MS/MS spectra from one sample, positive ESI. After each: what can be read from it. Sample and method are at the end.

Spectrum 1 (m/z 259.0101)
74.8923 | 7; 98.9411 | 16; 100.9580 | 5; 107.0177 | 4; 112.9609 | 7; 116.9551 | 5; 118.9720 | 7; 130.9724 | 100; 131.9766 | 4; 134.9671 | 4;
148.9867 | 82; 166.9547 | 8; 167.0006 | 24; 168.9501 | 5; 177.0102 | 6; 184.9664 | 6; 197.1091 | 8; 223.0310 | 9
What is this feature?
Reads as inorganic or metal-containing ion. This scan alone may not settle the call. (p = 0.56). Observed at 4.0 min.

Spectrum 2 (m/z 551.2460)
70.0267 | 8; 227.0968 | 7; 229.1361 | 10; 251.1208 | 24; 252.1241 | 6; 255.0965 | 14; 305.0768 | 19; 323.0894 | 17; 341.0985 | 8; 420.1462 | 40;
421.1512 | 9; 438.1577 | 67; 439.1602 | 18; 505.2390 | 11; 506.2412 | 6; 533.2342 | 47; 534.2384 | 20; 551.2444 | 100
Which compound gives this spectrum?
Losses from the precursor: H2O to 533.2342, CH2O2 to 505.2390. Observed at 3.6 min.

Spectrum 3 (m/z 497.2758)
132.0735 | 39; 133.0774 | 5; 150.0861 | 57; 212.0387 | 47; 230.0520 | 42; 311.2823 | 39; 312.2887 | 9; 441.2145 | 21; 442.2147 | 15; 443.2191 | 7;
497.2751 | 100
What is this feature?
Tentative composition C26H34N8NaO+. This scan alone may not settle the call. Some main peaks are unassigned, so the spectrum may be mixed. Observed at 5.7 min.

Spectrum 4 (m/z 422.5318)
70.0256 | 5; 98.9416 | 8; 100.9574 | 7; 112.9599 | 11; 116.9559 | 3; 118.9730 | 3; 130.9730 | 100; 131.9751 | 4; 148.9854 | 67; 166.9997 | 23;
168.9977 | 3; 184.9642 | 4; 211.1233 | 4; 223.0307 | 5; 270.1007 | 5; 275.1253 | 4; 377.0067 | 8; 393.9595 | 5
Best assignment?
Reads as inorganic or metal-containing ion. (p = 0.80). Observed at 4.0 min.

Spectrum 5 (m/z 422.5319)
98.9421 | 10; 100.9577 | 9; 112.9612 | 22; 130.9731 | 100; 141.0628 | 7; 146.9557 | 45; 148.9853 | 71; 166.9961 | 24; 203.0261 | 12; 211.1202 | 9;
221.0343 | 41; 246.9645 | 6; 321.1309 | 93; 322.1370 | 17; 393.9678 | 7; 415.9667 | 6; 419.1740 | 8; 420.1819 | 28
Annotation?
Reads as inorganic or metal-containing ion. This scan alone may not settle the call. (p = 0.77). Observed at 5.2 min.

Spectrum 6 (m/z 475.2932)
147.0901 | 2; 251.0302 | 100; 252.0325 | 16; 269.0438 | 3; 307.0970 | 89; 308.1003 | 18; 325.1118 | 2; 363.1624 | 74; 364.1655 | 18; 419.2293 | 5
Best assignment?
Tentative composition C26H35N8O+. This ion alone may not settle the call. Some main peaks are unassigned, so the spectrum may be mixed. Observed at 5.7 min.

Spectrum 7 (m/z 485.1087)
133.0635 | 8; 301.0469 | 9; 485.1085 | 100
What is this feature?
Reads as siloxane background ion. This scan alone may not settle the call. (p = 0.93). Observed at 5.8 min.

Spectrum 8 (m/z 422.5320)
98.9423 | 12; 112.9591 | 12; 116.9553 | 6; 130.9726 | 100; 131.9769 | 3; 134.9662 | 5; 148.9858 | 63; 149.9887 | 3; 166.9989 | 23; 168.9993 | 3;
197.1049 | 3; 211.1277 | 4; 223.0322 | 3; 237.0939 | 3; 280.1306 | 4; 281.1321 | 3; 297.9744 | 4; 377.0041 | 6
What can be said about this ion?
Reads as inorganic or metal-containing ion. (p = 0.80). Observed at 4.5 min.

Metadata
Species: Staphylococcus sp.
Instrument: impact HD
Medium: TSB
Setting: human skin isolate
Extract: SPE HLB, 100% MeOH elution
Material: culture extract of skin isolate
Project: Human Skin Microbiome Isolates
Tags: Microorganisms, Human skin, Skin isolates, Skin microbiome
